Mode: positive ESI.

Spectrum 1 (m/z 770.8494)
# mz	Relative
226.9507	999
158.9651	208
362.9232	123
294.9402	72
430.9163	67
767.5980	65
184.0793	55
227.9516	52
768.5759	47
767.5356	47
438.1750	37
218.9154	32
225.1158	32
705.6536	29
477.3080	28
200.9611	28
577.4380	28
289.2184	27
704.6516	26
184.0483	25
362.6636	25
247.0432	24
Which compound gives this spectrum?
Probably not a sample metabolite as such: salt cluster ion, C11H7O18F6Na10+. (p = 0.90). Observed at 9.9 min.

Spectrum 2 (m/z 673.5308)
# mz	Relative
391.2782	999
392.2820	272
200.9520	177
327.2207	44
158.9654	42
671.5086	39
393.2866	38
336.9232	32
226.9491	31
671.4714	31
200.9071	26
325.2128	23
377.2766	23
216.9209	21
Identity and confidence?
Tentative composition C40H74NaO6+. A better scan would help confirm this. (p = 0.68). Observed at 10.0 min.

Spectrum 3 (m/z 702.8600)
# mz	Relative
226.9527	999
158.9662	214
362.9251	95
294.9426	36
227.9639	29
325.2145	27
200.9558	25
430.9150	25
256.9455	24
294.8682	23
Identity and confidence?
Probably not a sample metabolite as such: salt cluster ion, C7H14O21P2Na9+. A better scan would help confirm this. (p = 0.80). Observed at 10.0 min.

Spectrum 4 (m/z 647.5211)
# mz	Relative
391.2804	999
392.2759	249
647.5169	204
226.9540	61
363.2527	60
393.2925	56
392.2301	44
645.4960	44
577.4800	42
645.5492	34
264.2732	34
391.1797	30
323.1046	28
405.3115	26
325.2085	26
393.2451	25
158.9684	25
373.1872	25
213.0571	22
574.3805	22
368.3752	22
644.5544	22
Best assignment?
Tentative composition C38H72NaO6+. Another ion of the same compound would help confirm this. (p = 0.57). Observed at 10.0 min.

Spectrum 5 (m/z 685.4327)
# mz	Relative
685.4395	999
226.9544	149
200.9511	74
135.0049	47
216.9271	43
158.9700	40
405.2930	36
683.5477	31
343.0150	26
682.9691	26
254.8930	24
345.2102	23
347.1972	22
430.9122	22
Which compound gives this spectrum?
Tentative composition C42H63NaO4P+. Another ion of the same compound would help confirm this. Observed at 10.1 min.

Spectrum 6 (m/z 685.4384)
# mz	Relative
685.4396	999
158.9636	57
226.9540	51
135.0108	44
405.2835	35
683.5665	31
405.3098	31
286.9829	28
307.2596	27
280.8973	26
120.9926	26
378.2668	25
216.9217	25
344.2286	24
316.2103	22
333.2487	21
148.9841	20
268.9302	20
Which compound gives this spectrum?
Tentative composition C42H63NaO4P+. Another ion of the same compound would help confirm this. Observed at 10.1 min.

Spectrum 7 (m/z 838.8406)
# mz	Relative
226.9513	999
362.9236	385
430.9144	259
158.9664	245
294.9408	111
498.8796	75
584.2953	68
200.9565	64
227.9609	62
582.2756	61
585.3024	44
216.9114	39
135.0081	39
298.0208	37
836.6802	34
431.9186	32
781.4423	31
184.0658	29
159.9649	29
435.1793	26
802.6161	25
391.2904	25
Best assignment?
Probably not a sample metabolite as such: salt cluster ion, C12H8O20F6Na11+. (p = 0.89). Observed at 10.1 min.

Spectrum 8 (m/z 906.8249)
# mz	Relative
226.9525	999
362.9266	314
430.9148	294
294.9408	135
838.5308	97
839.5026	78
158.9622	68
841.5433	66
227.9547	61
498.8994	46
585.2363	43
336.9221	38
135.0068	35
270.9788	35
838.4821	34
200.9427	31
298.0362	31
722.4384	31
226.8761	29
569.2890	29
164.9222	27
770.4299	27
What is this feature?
Probably not a sample metabolite as such: salt cluster ion, C13H13O26Na14+. (p = 0.90). Observed at 10.2 min.

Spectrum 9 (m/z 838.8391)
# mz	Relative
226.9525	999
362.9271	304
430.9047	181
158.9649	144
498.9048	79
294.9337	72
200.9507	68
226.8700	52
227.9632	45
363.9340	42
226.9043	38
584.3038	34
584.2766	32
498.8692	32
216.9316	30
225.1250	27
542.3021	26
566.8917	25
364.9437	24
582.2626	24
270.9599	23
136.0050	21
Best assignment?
Probably not a sample metabolite as such: salt cluster ion, C12H8O20F6Na11+. (p = 0.89). Observed at 10.2 min.

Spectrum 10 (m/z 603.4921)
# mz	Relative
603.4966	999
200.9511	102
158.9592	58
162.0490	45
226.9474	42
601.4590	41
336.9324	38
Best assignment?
Tentative composition C36H68NaO5+. Another ion of the same compound would help confirm this. Observed at 10.3 min.

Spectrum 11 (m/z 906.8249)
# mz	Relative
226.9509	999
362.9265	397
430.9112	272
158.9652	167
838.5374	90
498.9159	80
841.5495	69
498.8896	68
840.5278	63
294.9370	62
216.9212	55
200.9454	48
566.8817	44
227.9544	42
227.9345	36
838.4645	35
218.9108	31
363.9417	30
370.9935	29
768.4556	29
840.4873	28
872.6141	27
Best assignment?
Probably not a sample metabolite as such: salt cluster ion, C13H13O26Na14+. (p = 0.90). Observed at 10.3 min.

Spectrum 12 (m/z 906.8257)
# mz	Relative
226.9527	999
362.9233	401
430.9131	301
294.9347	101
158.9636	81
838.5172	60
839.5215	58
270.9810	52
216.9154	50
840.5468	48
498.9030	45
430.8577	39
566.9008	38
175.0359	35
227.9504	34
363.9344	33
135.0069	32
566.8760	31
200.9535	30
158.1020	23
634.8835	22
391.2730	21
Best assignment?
Probably not a sample metabolite as such: salt cluster ion, C13H13O26Na14+. (p = 0.90). Observed at 10.3 min.

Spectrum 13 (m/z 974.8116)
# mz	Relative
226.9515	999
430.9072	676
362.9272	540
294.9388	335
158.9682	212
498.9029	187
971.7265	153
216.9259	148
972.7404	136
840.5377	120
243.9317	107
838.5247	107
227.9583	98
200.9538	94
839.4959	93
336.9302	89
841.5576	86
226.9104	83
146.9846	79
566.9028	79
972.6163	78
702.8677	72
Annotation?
Tentative composition C63H108NO6+. A better scan would help confirm this. Some main peaks are unassigned, so the spectrum may be mixed. Observed at 10.4 min.

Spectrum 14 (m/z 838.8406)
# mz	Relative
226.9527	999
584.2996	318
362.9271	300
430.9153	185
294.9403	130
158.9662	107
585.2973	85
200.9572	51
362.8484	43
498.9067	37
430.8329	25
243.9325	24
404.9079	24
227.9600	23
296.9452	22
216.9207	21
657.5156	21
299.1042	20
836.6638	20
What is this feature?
Probably not a sample metabolite as such: salt cluster ion, C12H8O20F6Na11+. (p = 0.89). Observed at 10.6 min.

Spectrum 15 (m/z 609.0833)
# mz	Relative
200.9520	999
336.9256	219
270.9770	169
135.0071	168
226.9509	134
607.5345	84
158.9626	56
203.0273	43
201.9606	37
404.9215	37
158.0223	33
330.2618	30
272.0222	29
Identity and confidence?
Reads as inorganic or metal-containing ion. (p = 0.80). Observed at 10.6 min.

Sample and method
Source given for the study: animalia
Acquired on: maXis
Preparation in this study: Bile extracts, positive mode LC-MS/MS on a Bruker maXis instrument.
Method: positive mode LC-MS/MS, maXis
Material: bile
Data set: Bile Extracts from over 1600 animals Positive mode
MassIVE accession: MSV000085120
